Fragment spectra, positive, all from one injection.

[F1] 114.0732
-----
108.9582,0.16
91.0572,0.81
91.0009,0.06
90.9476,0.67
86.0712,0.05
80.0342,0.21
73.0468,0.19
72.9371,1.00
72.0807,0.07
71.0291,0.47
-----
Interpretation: Formula: undetermined. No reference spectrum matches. Retention 12.1 min.

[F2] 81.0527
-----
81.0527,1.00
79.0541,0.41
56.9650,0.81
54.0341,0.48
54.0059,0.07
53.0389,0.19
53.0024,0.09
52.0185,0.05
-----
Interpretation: Formula: undetermined. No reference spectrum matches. Retention 12.0 min.

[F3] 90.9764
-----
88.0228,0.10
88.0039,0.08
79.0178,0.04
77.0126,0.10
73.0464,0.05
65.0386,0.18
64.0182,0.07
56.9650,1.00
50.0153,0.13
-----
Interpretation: Formula: undetermined. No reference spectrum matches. Retention 12.1 min.

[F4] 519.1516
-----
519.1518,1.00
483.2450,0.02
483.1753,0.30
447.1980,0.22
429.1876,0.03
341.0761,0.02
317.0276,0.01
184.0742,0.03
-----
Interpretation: Ion formula probably C26H28KN2O7+. Another ion of the same compound would help confirm this. Retention 12.1 min.

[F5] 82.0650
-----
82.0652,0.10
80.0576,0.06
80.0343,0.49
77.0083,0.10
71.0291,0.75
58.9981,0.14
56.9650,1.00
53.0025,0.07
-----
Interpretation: Ion formula C5H8N+; adduct and structure open. Another ion of the same compound would help confirm this. Some main peaks are unassigned, so the spectrum may be mixed. Retention 12.1 min.

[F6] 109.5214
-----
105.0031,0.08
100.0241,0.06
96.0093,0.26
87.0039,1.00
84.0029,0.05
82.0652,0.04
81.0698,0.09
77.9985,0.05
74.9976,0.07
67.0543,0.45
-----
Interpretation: Formula: undetermined. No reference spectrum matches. Retention 12.1 min.

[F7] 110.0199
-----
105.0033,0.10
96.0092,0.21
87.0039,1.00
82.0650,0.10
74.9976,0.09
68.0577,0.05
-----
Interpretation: Likely magnesium adduct ion: MgC2H4N3O+. Retention 12.2 min.

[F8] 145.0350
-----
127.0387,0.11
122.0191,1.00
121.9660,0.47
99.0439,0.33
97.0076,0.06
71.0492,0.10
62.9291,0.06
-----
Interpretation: Low-mass fragments fit 99.0439 C5H7O2+. Formula: undetermined. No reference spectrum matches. Retention 12.1 min.

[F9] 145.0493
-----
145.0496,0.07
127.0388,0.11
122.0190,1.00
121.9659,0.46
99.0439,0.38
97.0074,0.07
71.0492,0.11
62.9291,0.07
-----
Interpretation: Ion formula C6H9O4+; adduct and structure open. Some main peaks are unassigned, so the spectrum may be mixed. Retention 12.1 min.

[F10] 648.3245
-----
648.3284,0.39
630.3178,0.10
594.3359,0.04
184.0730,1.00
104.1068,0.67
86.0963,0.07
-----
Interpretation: Low-mass fragments fit 104.1068 C5H14NO+, 86.0963 C5H12N+. Candidate ion formulas, none certain: C36H46N3O8+ (74% of fragment height). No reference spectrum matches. Retention 12.1 min.

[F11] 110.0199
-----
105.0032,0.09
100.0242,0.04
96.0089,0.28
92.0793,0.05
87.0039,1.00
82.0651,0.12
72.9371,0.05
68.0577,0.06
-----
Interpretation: Likely magnesium adduct ion: MgC2H4N3O+. Retention 12.0 min.

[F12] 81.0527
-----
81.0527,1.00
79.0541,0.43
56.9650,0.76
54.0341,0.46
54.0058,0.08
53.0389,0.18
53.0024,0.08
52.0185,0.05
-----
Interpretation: Formula: undetermined. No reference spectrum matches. Retention 12.1 min.

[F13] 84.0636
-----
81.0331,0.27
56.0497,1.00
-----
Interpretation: Ion formula probably C4H7N2+. What was isolated is the M+1 isotope of that ion. Retention 12.1 min.

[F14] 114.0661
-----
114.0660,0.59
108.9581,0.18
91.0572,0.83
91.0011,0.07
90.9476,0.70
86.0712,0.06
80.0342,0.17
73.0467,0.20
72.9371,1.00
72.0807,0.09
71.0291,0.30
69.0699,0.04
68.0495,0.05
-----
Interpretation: Ion formula probably C4H8N3O+. The call may need more than this one scan. Some main peaks are unassigned, so the spectrum may be mixed. Retention 12.1 min.

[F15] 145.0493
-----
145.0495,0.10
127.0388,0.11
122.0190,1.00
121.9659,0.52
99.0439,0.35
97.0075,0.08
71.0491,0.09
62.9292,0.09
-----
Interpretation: Ion formula C6H9O4+; adduct and structure open. Some main peaks are unassigned, so the spectrum may be mixed. Retention 12.0 min.

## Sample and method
Sample origin: Homo sapiens
Run details: method: LC-MS/MS positive, data-dependent MS2 setting IE2; material: plasma
Project: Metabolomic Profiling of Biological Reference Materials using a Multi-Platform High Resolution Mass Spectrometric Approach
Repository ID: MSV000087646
